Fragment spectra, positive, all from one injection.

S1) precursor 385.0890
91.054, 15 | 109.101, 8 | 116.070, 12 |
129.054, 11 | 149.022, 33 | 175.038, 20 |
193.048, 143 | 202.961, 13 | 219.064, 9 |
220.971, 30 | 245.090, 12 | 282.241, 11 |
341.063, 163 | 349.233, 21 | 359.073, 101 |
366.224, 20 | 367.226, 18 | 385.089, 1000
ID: Tentative composition C20H17O8+. This scan alone may not settle the call. It comes off at 9.7 min.
Assigned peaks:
- 91.054: C7H7+
- 129.054: C6H9O3+
- 149.022: C8H5O3+
- 175.038: C10H7O3+
- 193.048: C10H9O4+ (loss of C10H8O4)
- 219.064: C12H11O4+ (loss of C8H6O4)
- 341.063: C18H13O7+ (loss of C2H4O)
- 359.073: C18H15O8+ (loss of C2H2)
- 385.089: C20H17O8+ (precursor)

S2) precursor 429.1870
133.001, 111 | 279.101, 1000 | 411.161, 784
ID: Tentative composition C24H29O7+. This scan alone may not settle the call. It comes off at 9.7 min.

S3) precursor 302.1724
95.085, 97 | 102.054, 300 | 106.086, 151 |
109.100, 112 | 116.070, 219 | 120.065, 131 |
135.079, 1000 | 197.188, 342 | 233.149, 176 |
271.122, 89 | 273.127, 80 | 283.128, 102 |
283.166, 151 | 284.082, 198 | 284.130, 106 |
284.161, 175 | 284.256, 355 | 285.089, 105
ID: Tentative composition C18H24NO3+. It comes off at 9.7 min.
Assigned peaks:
- 95.085: C7H11+
- 109.100: C8H13+ (loss of C10H11NO3)
- 135.079: C9H11O+ (loss of C9H13NO2)
- 284.161: C18H22NO2+ (loss of H2O)

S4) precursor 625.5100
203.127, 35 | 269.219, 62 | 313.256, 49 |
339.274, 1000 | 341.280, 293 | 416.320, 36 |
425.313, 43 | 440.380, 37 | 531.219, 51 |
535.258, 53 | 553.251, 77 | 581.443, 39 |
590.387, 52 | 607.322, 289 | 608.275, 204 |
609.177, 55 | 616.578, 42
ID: Tentative composition C39H70NaO4+. This ion alone may not settle the call. Much of the strong signal is not assigned to this ion. It comes off at 9.8 min.

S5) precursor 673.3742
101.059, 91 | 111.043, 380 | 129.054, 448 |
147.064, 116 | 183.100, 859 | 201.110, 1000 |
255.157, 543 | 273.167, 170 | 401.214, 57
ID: Ion C34H57O13+, likely [M+H]+ of C34H56O13; structure open. It comes off at 9.8 min.
Assigned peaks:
- 101.059: C5H9O2+
- 111.043: C6H7O2+
- 129.054: C6H9O3+
- 147.064: C6H11O4+
- 183.100: C10H15O3+
- 201.110: C10H17O4+
- 255.157: C14H23O4+
- 273.167: C14H25O5+
- 401.214: C20H33O8+

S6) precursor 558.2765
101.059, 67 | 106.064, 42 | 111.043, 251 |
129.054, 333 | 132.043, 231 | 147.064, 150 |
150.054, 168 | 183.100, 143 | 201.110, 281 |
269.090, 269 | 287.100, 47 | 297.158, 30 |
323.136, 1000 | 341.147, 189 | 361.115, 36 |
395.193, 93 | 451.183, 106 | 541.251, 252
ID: Ion C29H40N3O8+, likely [M+NH4]+ of C29H36N2O8; structure open. It comes off at 9.9 min.
Assigned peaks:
- 101.059: C5H9O2+
- 106.064: C7H8N+
- 111.043: C6H7O2+
- 129.054: C6H9O3+
- 132.043: C8H6NO+
- 147.064: C6H11O4+
- 150.054: C8H8NO2+
- 183.100: C10H15O3+
- 201.110: C10H17O4+
- 269.090: C15H13N2O3+
- 287.100: C15H15N2O4+
- 323.136: C19H19N2O3+
- 341.147: C19H21N2O4+
- 395.193: C23H27N2O4+ (loss of C6H13NO4)
- 541.251: C29H37N2O8+ (loss of NH3)

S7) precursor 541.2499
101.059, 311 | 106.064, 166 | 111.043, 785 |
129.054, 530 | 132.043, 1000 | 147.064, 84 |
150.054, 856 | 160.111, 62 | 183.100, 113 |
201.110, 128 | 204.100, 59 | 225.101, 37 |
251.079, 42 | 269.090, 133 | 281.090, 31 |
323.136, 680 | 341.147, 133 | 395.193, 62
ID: Tentative composition C29H37N2O8+. This ion alone may not settle the call. It comes off at 9.9 min.
Assigned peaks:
- 101.059: C5H9O2+
- 106.064: C7H8N+
- 111.043: C6H7O2+
- 129.054: C6H9O3+
- 132.043: C8H6NO+
- 147.064: C6H11O4+
- 150.054: C8H8NO2+
- 160.111: C11H14N+
- 183.100: C10H15O3+
- 201.110: C10H17O4+
- 204.100: C12H14NO2+
- 251.079: C15H11N2O2+
- 269.090: C15H13N2O3+
- 323.136: C19H19N2O3+
- 341.147: C19H21N2O4+
- 395.193: C23H27N2O4+ (loss of C6H10O4)

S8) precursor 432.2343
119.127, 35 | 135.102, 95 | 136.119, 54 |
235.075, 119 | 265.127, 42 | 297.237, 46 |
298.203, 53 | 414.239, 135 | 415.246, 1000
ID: Tentative composition C24H34NO6+. This scan alone may not settle the call. Much of the strong signal is not assigned to this ion. It comes off at 10.0 min.

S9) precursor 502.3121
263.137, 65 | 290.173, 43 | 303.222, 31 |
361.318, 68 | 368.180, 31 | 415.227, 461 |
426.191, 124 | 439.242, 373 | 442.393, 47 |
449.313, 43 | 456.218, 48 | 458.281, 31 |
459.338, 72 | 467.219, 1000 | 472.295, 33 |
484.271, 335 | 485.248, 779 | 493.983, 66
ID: Composition C29H44NO6+; not identified further. This scan alone may not settle the call. Much of the strong signal is not assigned to this ion. It comes off at 10.0 min.

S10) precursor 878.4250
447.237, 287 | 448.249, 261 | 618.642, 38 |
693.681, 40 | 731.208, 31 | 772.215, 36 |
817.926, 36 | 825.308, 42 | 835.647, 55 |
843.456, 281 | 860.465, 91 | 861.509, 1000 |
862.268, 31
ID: Tentative composition C48H64NO14+. This ion alone may not settle the call. Much of the strong signal is not assigned to this ion. It comes off at 10.0 min.

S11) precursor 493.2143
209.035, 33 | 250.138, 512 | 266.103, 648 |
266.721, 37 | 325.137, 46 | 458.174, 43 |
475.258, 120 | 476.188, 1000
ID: Precursor loses NH3 to 476.188. Ranked ion formulas (unconfirmed): C24H32F2N4O3P+ (score 0.14, explains 73%). It comes off at 10.1 min.

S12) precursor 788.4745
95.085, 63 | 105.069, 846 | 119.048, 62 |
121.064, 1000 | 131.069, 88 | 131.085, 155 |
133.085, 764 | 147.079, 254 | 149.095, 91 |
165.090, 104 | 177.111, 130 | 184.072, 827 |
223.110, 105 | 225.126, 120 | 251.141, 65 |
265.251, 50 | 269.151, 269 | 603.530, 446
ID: Small ions: 149.095 C10H13O+, 133.085 C6H13O3+, 131.085 C10H11+, 131.069 C6H11O3+, 121.064 C8H9O+, 105.069 C8H9+, 95.085 C7H11+. Often a marker: 133.085 (polyethylene glycol unit); isomers are possible. It comes off at 10.2 min.

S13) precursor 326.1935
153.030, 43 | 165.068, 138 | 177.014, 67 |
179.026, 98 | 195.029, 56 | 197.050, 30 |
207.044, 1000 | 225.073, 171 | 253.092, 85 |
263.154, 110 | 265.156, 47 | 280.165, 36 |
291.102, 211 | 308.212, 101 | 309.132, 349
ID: Composition C17H28NO5+; not identified further. This scan alone may not settle the call. Much of the strong signal is not assigned to this ion. It comes off at 10.2 min.

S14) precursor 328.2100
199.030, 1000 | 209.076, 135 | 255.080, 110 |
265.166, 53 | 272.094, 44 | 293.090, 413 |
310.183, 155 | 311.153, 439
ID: Tentative composition C17H30NO5+. This scan alone may not settle the call. Much of the strong signal is not assigned to this ion. It comes off at 10.3 min.

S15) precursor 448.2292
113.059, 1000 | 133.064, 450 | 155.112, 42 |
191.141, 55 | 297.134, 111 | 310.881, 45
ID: Tentative composition C24H34NO7+. It comes off at 10.3 min.
Assigned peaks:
- 113.059: C6H9O2+
- 133.064: C9H9O+
- 191.141: C13H19O+
- 297.134: C18H19NO3+•

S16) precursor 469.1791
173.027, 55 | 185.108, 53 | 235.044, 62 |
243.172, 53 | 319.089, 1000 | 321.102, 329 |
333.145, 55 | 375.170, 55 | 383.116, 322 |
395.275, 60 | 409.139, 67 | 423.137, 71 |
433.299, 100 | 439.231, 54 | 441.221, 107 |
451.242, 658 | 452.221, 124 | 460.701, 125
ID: Tentative composition C24H30NaO8+. This scan alone may not settle the call. Much of the strong signal is not assigned to this ion. It comes off at 10.4 min.

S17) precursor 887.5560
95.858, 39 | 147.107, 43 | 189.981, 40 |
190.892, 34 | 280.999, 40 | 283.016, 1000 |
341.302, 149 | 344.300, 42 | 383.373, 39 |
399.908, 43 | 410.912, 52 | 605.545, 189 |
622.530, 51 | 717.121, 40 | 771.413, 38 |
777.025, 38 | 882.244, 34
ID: Ion C45H85NaO13P+, likely [M+Na]+ of C45H85O13P; structure open. Class: Glycerophospholipids. This scan alone may not settle the call. It comes off at 10.4 min.
Assigned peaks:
- 283.016: C6H13NaO9P+
- 341.302: C21H41O3+

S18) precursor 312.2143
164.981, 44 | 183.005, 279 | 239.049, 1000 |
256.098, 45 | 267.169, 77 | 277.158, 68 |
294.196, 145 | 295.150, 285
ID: Tentative composition C17H30NO4+. Much of the strong signal is not assigned to this ion. It comes off at 10.4 min.

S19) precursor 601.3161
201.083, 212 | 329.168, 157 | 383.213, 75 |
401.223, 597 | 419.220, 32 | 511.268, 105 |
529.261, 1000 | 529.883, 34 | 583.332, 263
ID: Composition C30H49O12+; not identified further. This scan alone may not settle the call. Much of the strong signal is not assigned to this ion. It comes off at 10.6 min.

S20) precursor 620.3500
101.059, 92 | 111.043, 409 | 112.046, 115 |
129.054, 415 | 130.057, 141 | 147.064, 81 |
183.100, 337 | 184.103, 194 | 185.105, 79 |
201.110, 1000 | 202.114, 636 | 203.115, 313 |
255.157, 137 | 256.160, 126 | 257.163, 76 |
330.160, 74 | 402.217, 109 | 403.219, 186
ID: [M+NH4]+ of C30H48O12; best candidate, uncertain: (AA-BD)3 cyclic, O=C1CCCCC(=O)OCCCCOC(=O)CCCCC(=O)OCCCCOC(=O)CCCCC(=O)OCCCCO1. What was isolated is the M+2 isotope of that ion. It comes off at 10.6 min.

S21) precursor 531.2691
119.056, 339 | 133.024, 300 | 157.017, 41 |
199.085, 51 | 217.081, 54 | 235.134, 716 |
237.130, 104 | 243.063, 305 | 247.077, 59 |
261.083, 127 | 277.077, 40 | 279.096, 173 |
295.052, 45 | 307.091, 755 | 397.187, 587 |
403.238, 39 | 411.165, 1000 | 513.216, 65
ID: Tentative composition C33H39O6+. This ion alone may not settle the call. Much of the strong signal is not assigned to this ion. It comes off at 10.6 min.

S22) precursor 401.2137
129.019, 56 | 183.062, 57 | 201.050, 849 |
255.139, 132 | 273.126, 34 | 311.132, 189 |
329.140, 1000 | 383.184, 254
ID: Composition C20H33O8+; not identified further. This scan alone may not settle the call. Much of the strong signal is not assigned to this ion. It comes off at 10.7 min.

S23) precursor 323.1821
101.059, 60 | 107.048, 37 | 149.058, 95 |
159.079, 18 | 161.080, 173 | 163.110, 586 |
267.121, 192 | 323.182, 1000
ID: Tentative composition C18H27O5+. It comes off at 10.7 min.
Assigned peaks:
- 101.059: C5H9O2+
- 107.048: C7H7O+
- 149.058: C9H9O2+ (loss of C9H18O3)
- 161.080: C7H13O4+ (loss of C11H14O)
- 163.110: C11H15O+ (loss of C7H12O4)
- 267.121: C14H19O5+ (loss of C4H8)
- 323.182: C18H27O5+ (precursor)
Candidates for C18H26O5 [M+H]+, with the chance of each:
- CC(C)(C)c1cc(CCC(=O)OCC2(CO)COC2)ccc1O (in silico): 0.14
- not listed: 0.86

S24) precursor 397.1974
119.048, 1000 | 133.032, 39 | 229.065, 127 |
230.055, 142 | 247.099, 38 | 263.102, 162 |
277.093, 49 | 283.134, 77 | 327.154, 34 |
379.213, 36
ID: Tentative composition C24H29O5+. It comes off at 11.0 min.
Assigned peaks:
- 119.048: C8H7O+
- 230.055: C13H10O4+•

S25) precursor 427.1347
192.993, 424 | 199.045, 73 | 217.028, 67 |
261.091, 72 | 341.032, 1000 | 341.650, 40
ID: Tentative composition C23H23O8+. This scan alone may not settle the call. It comes off at 11.1 min.

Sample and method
Species: Homo sapiens
MS platform: LTQ Orbitrap Velos
Preparation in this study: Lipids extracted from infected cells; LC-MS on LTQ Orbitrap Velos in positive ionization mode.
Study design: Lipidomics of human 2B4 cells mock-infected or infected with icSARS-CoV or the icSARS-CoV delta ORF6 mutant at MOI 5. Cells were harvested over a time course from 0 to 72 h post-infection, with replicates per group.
This injection: method: lipidomics, positive ionization, LTQ Orbitrap Velos; time: 36 h post-infection; treatment: icSARS-CoV infection; dose: MOI 5; material: cells; strain: 2B4
Data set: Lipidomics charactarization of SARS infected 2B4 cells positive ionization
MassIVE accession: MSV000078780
